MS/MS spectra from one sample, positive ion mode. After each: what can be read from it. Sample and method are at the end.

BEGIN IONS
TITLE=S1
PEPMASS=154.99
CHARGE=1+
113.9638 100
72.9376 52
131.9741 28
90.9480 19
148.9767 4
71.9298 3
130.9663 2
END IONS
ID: Likely inorganic or metal-containing ion. Estimated probability 0.80. tR 3.2 min.

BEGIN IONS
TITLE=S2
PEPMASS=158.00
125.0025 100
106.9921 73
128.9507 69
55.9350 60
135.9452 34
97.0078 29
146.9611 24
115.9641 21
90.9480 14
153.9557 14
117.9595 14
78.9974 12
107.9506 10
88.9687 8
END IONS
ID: Likely inorganic or metal-containing ion. Estimated probability 0.80. tR 3.2 min.

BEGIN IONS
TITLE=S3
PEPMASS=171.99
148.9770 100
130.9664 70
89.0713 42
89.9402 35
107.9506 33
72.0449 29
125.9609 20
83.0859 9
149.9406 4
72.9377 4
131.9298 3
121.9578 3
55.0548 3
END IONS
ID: Likely inorganic or metal-containing ion. Estimated probability 0.80. tR 3.2 min.

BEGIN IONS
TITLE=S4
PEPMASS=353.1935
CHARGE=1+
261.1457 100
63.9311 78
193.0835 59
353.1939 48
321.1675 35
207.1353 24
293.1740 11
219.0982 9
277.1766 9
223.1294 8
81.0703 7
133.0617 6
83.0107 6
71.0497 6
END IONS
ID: Fragments with one fitting formula: 81.0703 C6H9+, 71.0497 C4H7O+. No formula scored well. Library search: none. tR 3.2 min.

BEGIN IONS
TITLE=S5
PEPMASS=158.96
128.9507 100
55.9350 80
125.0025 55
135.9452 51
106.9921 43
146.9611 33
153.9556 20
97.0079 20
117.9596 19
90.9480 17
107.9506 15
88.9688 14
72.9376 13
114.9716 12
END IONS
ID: Likely inorganic or metal-containing ion. Estimated probability 0.80. tR 3.2 min.

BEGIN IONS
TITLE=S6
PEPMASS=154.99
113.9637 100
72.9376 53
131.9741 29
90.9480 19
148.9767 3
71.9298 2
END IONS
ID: Likely inorganic or metal-containing ion. Estimated probability 0.80. tR 3.2 min.

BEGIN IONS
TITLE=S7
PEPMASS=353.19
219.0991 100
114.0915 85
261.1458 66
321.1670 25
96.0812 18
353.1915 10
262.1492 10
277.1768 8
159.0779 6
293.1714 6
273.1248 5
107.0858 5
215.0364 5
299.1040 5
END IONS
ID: Fragments with one fitting formula: 114.0915 C6H12NO+, 107.0858 C8H11+, 96.0812 C6H10N+. No formula scored well. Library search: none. tR 3.2 min.

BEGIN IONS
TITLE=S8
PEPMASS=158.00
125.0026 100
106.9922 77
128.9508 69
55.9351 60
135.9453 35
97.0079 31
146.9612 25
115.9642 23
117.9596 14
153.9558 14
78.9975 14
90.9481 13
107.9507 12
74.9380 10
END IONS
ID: Likely inorganic or metal-containing ion. Estimated probability 0.80. tR 3.2 min.

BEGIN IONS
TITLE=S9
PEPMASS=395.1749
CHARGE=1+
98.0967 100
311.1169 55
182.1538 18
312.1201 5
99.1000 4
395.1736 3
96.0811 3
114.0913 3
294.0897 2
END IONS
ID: Fragments with one fitting formula: 98.0967 C6H12N+. No formula scored well. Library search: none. tR 3.2 min.

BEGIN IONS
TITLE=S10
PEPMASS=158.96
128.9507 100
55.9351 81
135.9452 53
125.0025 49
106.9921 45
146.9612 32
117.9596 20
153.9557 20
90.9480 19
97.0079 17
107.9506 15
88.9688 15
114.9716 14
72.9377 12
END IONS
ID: Likely inorganic or metal-containing ion. Estimated probability 0.80. tR 3.3 min.

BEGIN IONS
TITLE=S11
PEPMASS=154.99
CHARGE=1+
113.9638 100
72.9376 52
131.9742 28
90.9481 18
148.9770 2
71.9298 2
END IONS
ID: Likely inorganic or metal-containing ion. Estimated probability 0.80. tR 3.3 min.

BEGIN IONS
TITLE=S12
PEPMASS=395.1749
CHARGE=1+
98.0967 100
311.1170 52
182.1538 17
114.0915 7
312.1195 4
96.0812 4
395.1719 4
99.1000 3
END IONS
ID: Fragments with one fitting formula: 114.0915 C6H12NO+, 98.0967 C6H12N+. No formula scored well. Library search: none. tR 3.3 min.

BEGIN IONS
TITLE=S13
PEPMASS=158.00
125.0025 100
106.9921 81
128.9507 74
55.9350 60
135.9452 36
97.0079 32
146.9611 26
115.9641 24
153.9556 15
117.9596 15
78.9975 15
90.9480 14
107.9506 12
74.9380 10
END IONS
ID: Likely inorganic or metal-containing ion. Estimated probability 0.80. tR 3.3 min.

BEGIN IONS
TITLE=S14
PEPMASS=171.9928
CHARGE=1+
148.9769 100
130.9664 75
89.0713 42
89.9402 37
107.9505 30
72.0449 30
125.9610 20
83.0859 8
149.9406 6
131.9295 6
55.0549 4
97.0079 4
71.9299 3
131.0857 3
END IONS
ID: Likely inorganic or metal-containing ion. Estimated probability 0.80. tR 3.3 min.

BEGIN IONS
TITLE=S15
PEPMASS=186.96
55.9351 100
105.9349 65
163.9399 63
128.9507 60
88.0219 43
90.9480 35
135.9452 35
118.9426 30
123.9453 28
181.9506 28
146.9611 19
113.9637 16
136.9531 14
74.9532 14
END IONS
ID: Likely inorganic or metal-containing ion. Estimated probability 0.80. tR 3.3 min.

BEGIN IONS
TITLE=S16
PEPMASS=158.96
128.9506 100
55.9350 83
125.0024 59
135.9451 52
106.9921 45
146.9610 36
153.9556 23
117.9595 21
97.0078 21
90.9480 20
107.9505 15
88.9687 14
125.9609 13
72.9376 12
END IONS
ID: Likely inorganic or metal-containing ion. Estimated probability 0.80. tR 3.3 min.

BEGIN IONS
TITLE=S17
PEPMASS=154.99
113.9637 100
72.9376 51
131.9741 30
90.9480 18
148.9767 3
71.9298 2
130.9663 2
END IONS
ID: Likely inorganic or metal-containing ion. Estimated probability 0.80. tR 3.3 min.

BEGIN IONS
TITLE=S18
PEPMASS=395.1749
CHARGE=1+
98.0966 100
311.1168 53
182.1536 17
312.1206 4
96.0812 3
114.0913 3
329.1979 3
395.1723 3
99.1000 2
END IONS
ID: Fragments with one fitting formula: 98.0966 C6H12N+. No formula scored well. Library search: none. tR 3.4 min.

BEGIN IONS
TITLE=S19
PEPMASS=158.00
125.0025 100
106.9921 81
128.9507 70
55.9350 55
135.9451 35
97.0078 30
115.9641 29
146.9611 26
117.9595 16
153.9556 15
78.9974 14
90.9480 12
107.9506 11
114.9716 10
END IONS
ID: Likely inorganic or metal-containing ion. Estimated probability 0.80. tR 3.4 min.

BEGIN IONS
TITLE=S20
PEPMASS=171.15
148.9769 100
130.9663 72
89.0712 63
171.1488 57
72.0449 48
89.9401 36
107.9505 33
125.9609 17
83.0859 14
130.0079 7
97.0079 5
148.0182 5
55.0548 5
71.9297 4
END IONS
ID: Fragments with one fitting formula: 89.0712 C3H9N2O+, 83.0859 C6H11+, 72.0449 C3H6NO+. No formula scored well. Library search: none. tR 3.4 min.

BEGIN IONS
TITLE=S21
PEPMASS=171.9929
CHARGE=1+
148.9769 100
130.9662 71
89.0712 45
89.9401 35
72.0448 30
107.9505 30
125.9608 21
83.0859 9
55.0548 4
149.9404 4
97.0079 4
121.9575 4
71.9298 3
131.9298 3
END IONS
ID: Likely inorganic or metal-containing ion. Estimated probability 0.80. tR 3.4 min.

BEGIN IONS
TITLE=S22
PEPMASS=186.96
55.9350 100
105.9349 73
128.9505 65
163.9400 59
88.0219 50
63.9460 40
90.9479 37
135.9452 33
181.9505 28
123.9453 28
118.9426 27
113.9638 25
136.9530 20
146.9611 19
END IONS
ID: Likely inorganic or metal-containing ion. Estimated probability 0.80. tR 3.4 min.

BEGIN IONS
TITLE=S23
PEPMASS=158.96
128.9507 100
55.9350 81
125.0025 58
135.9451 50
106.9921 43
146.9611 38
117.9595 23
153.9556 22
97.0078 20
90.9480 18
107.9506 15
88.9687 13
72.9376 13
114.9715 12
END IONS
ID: Likely inorganic or metal-containing ion. Estimated probability 0.80. tR 3.4 min.

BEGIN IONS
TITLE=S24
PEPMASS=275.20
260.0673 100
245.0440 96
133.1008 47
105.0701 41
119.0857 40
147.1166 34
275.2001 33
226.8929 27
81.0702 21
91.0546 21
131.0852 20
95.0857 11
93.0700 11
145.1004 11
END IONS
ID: Fragments with one fitting formula: 147.1166 C11H15+, 133.1008 C10H13+, 131.0852 C10H11+, 119.0857 C9H11+, 105.0701 C8H9+, 95.0857 C7H11+, 93.0700 C7H9+, 91.0546 C7H7+, 81.0702 C6H9+. No formula scored well. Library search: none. tR 3.4 min.

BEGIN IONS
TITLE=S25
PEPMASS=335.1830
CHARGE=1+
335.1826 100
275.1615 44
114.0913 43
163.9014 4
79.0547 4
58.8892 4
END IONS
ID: Fragments with one fitting formula: 114.0913 C6H12NO+, 79.0547 C6H7+. No formula scored well. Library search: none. tR 3.4 min.

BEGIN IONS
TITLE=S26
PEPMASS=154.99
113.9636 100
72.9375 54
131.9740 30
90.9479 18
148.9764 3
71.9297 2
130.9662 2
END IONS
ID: Likely inorganic or metal-containing ion. Estimated probability 0.80. tR 3.4 min.

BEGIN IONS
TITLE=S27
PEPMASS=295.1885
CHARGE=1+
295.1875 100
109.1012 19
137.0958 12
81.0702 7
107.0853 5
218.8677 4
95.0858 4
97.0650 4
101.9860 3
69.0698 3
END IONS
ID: Fragments with one fitting formula: 137.0958 C9H13O+, 109.1012 C8H13+, 107.0853 C8H11+, 97.0650 C6H9O+, 95.0858 C7H11+, 81.0702 C6H9+, 69.0698 C5H9+. No formula scored well. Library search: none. tR 3.4 min.

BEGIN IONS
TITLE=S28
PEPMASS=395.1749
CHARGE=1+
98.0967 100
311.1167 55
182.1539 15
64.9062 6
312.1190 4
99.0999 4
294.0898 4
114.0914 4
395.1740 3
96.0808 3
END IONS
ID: Fragments with one fitting formula: 98.0967 C6H12N+. No formula scored well. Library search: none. tR 3.4 min.

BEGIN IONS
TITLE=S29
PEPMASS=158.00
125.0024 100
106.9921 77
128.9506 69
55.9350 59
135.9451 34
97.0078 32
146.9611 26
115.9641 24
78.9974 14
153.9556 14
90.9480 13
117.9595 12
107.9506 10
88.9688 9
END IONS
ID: Likely inorganic or metal-containing ion. Estimated probability 0.80. tR 3.4 min.

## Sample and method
Sample origin: Euphorbiaceae
Mass spectrometer: Q-Exactive Plus
Preparation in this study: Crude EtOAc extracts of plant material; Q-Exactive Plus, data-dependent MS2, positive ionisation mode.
Setting: New Caledonia
Method: Q-Exactive Plus, ddMS2, positive mode
Material: plant crude extract
Extract: ethyl acetate
Data set: New Caledonian Euphorbiaceae part1
